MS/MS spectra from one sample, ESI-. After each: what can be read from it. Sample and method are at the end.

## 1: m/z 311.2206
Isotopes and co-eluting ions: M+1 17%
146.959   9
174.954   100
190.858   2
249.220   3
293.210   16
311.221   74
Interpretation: Best ion formula, uncertain: C18H31O4-. Some main peaks are unassigned, so the spectrum may be mixed. Elutes at 572 s. Energy setting: 25.

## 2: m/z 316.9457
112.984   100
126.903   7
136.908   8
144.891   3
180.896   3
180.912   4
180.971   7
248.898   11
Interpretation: Reads as inorganic or metal-containing ion. Confidence 0.80. The spectrum may be mixed. Elutes at 575 s. Energy setting: 25.

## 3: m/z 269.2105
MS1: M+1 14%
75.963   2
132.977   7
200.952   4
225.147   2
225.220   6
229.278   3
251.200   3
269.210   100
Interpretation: The ion is C16H29O3-. This scan alone may not settle the call. Elutes at 576 s. Energy setting: 25.

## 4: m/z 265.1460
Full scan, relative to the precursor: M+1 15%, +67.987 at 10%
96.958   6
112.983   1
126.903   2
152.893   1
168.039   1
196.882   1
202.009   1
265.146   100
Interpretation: Reads as inorganic or metal-containing ion. Confidence 0.80. Elutes at 576 s. Energy setting: 25.

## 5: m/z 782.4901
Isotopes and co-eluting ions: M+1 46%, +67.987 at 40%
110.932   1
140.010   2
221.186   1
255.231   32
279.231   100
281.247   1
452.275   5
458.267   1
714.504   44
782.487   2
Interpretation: Tentatively the lipid PE 34:2 (C39H74NO8P, [M-H+HCOONa]-). Another ion of the same compound would help confirm this. Confidence 0.55. Elutes at 572 s. Energy setting: 25.

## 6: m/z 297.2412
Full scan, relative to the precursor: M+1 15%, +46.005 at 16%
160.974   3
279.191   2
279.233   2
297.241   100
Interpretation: Best ion formula, uncertain: C18H33O3-. Elutes at 575 s. Energy setting: 25.

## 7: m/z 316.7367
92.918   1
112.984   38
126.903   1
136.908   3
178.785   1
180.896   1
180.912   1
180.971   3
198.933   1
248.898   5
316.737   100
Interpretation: Reads as inorganic or metal-containing ion. Confidence 0.80. The spectrum may be mixed. Elutes at 578 s. Energy setting: 25.

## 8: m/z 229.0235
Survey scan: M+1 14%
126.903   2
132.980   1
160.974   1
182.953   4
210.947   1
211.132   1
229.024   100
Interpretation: Reads as inorganic or metal-containing ion. Confidence 0.80. Elutes at 571 s. Energy setting: 25.

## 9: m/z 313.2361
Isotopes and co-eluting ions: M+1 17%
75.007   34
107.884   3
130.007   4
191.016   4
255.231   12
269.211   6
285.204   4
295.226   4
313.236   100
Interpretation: Best ion formula, uncertain: C18H33O4-. Elutes at 572 s. Energy setting: 25.

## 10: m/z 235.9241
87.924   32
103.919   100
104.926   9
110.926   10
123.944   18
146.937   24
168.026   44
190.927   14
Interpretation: Reads as inorganic or metal-containing ion. Confidence 0.80. Elutes at 572 s. Energy setting: 25.

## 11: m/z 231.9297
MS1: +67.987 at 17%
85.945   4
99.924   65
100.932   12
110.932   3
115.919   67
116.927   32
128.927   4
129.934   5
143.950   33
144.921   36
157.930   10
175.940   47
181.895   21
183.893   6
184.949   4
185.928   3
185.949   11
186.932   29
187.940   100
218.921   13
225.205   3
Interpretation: Reads as inorganic or metal-containing ion. Confidence 0.80. Elutes at 574 s. Energy setting: 25.

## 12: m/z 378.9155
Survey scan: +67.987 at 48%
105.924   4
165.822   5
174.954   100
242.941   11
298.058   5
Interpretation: Reads as inorganic or metal-containing ion. Confidence 0.65. Elutes at 570 s. Energy setting: 25.

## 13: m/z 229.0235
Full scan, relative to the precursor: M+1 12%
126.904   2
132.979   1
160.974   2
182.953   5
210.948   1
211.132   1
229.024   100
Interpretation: Reads as inorganic or metal-containing ion. Confidence 0.80. Elutes at 578 s. Energy setting: 25.

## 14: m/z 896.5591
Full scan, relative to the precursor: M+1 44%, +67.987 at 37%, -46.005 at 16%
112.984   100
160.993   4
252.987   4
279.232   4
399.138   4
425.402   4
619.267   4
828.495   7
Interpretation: Best ion formula, uncertain: C48H83NO12P-. Another ion of the same compound would help confirm this. Some main peaks are unassigned, so the spectrum may be mixed. Elutes at 579 s. Energy setting: 25.

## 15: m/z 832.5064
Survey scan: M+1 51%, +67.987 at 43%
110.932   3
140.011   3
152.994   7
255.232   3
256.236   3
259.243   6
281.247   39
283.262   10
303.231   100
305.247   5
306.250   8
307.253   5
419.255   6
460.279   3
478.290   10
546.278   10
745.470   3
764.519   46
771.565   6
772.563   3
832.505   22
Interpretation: Likely the lipid PE 38:5 (C43H76NO8P, [M-H+HCOONa]-). Another ion of the same compound would help confirm this. Confidence 0.88. Elutes at 573 s. Energy setting: 25.

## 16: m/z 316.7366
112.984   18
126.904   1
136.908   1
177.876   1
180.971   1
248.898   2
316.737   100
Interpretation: Reads as inorganic or metal-containing ion. Confidence 0.80. Elutes at 570 s. Energy setting: 25.

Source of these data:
Organism or sample type: Mus musculus
MS platform: Thermo Q Exactive Plus Orbitrap
Genotype: wild type
Time: 16 weeks
Method: negative mode, reversed phase C18
Treatment: normal diet
Material: liver
Sample: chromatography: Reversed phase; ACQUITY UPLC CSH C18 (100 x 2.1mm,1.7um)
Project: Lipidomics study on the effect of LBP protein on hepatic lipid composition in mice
